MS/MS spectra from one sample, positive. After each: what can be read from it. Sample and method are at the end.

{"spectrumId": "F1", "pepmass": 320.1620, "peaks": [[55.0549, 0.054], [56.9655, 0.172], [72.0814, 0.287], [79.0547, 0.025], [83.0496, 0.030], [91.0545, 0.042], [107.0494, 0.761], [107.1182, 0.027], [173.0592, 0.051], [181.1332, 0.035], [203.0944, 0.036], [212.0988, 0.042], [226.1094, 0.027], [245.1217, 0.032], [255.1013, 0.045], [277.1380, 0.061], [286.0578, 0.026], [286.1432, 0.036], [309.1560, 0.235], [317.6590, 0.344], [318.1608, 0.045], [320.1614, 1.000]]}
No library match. No confident formula. Low-mass fragments fit 91.0545 C7H7+, 72.0814 C4H10N+, 55.0549 C4H7+. RT = 290 s

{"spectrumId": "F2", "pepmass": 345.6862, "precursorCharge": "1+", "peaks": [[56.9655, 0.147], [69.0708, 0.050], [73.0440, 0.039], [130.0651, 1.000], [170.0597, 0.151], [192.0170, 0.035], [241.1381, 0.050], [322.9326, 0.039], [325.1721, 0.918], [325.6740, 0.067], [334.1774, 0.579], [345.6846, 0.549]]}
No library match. No confident formula. Low-mass fragments fit 130.0651 C9H8N+, 69.0708 C5H9+. RT = 354 s

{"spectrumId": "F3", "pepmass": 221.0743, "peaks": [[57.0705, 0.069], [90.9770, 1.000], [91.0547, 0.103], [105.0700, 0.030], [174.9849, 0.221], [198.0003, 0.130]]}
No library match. No confident formula. Low-mass fragments fit 91.0547 C7H7+, 57.0705 C4H9+. RT = 403 s

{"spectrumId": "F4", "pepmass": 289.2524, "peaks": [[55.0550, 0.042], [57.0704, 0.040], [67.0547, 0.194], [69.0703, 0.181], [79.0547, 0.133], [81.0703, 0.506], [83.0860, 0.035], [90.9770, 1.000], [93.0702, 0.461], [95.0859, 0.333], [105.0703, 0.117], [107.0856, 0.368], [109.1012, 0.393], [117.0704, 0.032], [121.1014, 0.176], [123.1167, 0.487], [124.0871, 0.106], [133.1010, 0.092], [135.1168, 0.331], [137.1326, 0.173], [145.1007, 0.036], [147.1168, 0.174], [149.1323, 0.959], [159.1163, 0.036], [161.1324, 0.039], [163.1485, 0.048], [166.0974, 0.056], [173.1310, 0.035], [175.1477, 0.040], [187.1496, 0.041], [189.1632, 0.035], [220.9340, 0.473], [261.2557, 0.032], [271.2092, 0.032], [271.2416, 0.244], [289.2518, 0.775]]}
The ion is C20H33O+. RT = 473 s.
Annotated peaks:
- 289.2518 C20H33O+ (precursor)
- 271.2416 C20H31+ loss of H2O
- 187.1496 C14H19+ loss of C6H14O
- 175.1477 C13H19+ loss of C7H14O
- 163.1485 C12H19+ loss of C8H14O
- 149.1323 C11H17+ loss of C9H16O
- 147.1168 C11H15+ loss of C9H18O
- 137.1326 C10H17+ loss of C10H16O
- 135.1168 C10H15+ loss of C10H18O
- 133.1010 C10H13+ loss of C10H20O
- 123.1167 C9H15+ loss of C11H18O
- 121.1014 C9H13+ loss of C11H20O
- 109.1012 C8H13+ loss of C12H20O
- 107.0856 C8H11+ loss of C12H22O
- 105.0703 C8H9+ loss of C12H24O
- 95.0859 C7H11+ loss of C13H22O
- 93.0702 C7H9+ loss of C13H24O
- 81.0703 C6H9+
- 79.0547 C6H7+
- 69.0703 C5H9+
- 67.0547 C5H7+
- 57.0704 C4H9+
- 55.0550 C4H7+

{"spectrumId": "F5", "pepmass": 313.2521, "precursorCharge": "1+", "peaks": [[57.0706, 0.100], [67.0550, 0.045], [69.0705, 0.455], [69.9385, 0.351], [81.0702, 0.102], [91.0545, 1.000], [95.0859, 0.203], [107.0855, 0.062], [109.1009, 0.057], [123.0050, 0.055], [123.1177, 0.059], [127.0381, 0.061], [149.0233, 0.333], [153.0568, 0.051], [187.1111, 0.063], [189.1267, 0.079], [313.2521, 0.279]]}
Best ion formula, uncertain: C22H33O+. RT = 494 s.
Annotated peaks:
- 313.2521 C22H33O+ (precursor)
- 189.1267 C13H17O+ loss of C9H16
- 187.1111 C13H15O+ loss of C9H18
- 123.1177 C9H15+ loss of C13H18O
- 109.1009 C8H13+
- 107.0855 C8H11+
- 95.0859 C7H11+
- 91.0545 C7H7+
- 81.0702 C6H9+
- 69.0705 C5H9+
- 67.0550 C5H7+
- 57.0706 C4H9+

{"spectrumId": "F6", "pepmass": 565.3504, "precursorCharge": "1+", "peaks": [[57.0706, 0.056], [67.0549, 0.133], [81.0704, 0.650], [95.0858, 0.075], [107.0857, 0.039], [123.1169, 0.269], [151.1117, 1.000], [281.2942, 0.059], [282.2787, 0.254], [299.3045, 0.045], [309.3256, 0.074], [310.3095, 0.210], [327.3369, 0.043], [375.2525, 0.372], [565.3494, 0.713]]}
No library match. No confident formula. Low-mass fragments fit 123.1169 C9H15+, 95.0858 C7H11+, 81.0704 C6H9+, 67.0549 C5H7+, 57.0706 C4H9+. RT = 601 s

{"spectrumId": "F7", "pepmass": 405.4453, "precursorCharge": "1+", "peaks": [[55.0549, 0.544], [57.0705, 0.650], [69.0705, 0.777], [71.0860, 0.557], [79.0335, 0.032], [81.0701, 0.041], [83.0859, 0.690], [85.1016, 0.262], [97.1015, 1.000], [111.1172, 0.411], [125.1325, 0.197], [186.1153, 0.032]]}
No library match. Tentative formulas, best first: C29H57+ (95% of fragment height). If C29H57+: fragments: 125.1325 C9H17+, 111.1172 C8H15+, 97.1015 C7H13+, 85.1016 C6H13+, 83.0859 C6H11+, 81.0701 C6H9+, 71.0860 C5H11+, 69.0705 C5H9+, 57.0705 C4H9+, 55.0549 C4H7+. RT = 643 s

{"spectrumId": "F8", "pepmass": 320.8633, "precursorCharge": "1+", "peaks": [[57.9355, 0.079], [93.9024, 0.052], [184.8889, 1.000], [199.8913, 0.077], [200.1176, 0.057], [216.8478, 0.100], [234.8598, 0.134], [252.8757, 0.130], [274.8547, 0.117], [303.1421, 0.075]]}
Reads as inorganic or metal-containing ion. RT = 727 s

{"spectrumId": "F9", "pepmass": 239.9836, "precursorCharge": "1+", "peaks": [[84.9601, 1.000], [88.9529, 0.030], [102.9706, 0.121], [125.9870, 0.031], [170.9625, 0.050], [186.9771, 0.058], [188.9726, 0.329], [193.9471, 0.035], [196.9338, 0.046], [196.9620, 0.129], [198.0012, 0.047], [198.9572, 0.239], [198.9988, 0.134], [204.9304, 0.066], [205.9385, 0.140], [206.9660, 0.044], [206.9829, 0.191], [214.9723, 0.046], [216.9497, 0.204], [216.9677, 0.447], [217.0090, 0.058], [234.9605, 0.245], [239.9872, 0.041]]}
Reads as inorganic or metal-containing ion. RT = 749 s

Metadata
Mass spectrometer: Q Exactive Plus
Setting: city: Norman
Extract: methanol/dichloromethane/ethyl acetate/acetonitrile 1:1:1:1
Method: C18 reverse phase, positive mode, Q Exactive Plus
State: OK
Material: backyard soil
Study: Universtiy of Oklahoma USA soils 2019
